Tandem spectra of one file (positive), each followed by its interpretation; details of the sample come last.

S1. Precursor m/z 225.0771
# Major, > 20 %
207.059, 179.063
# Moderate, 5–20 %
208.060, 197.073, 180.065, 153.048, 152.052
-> Best ion formula, uncertain: C12H9N4O+. Some main peaks are unassigned, so the spectrum may be mixed. RT 3.4 min.

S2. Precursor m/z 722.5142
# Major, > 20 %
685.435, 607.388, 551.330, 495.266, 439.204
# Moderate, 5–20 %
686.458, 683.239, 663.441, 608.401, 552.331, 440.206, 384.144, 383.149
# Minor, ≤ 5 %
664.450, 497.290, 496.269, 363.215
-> Best ion formula, uncertain: C39H74NNaO7P+. This ion alone may not settle the call. Some main peaks are unassigned, so the spectrum may be mixed. RT 7.1 min.

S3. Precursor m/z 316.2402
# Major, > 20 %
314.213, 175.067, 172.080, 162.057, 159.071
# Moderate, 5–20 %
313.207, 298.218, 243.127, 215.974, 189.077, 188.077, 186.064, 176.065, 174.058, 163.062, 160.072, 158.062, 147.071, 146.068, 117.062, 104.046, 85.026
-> Reads as calcium adduct ion (CaC15H36N2O2+). RT 5.2 min.

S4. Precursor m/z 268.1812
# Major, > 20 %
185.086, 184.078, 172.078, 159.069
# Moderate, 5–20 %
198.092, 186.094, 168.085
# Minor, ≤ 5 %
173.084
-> Reads as calcium adduct ion (CaC13H28N2O+). RT 4.4 min.

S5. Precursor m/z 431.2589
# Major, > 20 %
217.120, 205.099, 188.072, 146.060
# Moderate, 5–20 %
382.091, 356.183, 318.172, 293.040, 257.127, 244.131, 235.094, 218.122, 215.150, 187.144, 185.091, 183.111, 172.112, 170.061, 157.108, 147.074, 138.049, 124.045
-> Best ion formula, uncertain: C24H35N2O5+. This scan alone may not settle the call. RT 1.7 min.

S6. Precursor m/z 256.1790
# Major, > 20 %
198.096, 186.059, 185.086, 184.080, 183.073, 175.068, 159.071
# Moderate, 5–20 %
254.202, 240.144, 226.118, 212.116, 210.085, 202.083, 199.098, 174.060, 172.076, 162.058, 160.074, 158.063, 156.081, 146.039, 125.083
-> Reads as calcium adduct ion (CaC12H28N2O+). This scan alone may not settle the call. RT 3.9 min.

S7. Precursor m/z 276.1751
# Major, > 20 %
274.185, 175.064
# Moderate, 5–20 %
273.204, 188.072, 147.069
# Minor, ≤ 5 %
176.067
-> Reads as calcium adduct ion (CaC16H28O+). RT 4.4 min.

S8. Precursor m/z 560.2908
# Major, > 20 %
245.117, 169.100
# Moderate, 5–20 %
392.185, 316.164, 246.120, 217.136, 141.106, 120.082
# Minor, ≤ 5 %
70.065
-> Ion C24H42N5O10+, likely [M+H]+ of C24H41N5O10; structure open. Class: Polypeptides. This scan alone may not settle the call. RT 2.4 min.
Candidates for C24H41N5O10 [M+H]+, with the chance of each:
CCC(C)C(NC(=O)C(CCC(=O)O)NC(=O)C(N)C(C)O)C(=O)N1CCCC1C(=O)NC(C(=O)O)C(C)O (in silico), p=0.10
CC(C)CC(NC(=O)C(CCC(=O)O)NC(=O)C(N)C(C)O)C(=O)N1CCCC1C(=O)NC(C(=O)O)C(C)O (in silico), p=0.06
not listed, p=0.84

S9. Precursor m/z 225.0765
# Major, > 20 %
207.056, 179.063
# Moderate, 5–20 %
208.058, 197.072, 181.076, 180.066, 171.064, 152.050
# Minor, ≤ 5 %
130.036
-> Best ion formula, uncertain: C12H9N4O+. Some main peaks are unassigned, so the spectrum may be mixed. RT 2.8 min.

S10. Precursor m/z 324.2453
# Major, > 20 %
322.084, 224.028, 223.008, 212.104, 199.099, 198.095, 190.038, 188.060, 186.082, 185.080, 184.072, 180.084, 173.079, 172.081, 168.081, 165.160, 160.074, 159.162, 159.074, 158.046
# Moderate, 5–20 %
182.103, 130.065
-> Reads as calcium adduct ion (CaC17H36N2O+). RT 5.1 min.

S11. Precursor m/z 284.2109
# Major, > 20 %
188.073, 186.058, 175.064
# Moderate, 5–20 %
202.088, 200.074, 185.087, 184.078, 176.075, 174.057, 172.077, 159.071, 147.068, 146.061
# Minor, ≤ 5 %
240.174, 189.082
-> Reads as calcium adduct ion (CaC14H32N2O+). This scan alone may not settle the call. RT 4.6 min.

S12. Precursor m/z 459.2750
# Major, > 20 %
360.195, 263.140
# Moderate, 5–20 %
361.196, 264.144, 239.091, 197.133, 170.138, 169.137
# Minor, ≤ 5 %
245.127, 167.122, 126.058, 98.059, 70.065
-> Best ion formula, uncertain: C27H39O6+. This spectrum alone may not be enough to confirm it. Some main peaks are unassigned, so the spectrum may be mixed. RT 2.5 min.

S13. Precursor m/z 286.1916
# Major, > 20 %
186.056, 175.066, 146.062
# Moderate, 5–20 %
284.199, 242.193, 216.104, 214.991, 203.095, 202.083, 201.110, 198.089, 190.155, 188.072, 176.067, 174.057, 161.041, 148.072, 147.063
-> Reads as calcium adduct ion (CaC13H30N2O2+). RT 8.5 min.

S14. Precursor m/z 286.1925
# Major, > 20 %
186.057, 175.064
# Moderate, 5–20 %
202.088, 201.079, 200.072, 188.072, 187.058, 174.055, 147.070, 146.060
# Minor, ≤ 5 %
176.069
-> Reads as calcium adduct ion (CaC17H28N+). RT 4.9 min.

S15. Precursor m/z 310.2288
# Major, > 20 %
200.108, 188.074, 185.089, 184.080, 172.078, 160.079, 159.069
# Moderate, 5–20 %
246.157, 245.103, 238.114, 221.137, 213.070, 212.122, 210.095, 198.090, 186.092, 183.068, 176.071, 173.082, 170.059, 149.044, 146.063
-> Reads as calcium adduct ion (CaC16H34N2O+). RT 5.0 min.

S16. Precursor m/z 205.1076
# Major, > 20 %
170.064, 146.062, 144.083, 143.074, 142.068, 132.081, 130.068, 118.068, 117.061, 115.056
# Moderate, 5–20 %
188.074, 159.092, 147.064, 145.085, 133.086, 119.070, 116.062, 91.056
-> Reads as calcium adduct ion (CaC6H19N3O2+). RT 1.8 min.

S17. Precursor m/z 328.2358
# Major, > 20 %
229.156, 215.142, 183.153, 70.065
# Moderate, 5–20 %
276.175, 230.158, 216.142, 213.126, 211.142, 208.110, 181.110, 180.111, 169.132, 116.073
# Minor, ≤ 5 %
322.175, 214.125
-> Best ion formula, uncertain: C14H34NO7+. This spectrum alone may not be enough to confirm it. Some main peaks are unassigned, so the spectrum may be mixed. RT 2.2 min.

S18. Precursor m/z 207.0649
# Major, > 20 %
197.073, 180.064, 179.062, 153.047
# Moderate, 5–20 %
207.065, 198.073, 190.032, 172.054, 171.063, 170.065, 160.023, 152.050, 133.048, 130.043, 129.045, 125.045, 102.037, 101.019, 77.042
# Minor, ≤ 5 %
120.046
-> Reads as calcium adduct ion (CaC6H14N3ONa+). RT 3.4 min.

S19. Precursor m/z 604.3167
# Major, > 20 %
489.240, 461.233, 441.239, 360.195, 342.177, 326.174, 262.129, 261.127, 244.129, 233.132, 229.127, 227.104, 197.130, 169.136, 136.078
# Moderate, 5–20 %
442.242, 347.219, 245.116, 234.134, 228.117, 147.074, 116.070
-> [M+H]+ of C29H42N6O8; a weak lead is CC(C)C(N)C(=O)N1CCCC1C(=O)NC(Cc1ccc(O)cc1)C(=O)N1CCCC1C(=O)NC(CCC(N)=O)C(=O)O or something close to it. Class: Polypeptides. What was isolated is the M+1 isotope of that ion. RT 2.3 min.

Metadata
Organism or sample type: Pseudomonas aeruginosa
Mass spectrometer: microTOF LC
Study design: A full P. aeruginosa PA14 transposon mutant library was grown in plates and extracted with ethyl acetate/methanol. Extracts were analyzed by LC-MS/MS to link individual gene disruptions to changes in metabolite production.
Extract: ethyl acetate/methanol
Genotype: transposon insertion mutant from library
Strain: PA14
Dataset: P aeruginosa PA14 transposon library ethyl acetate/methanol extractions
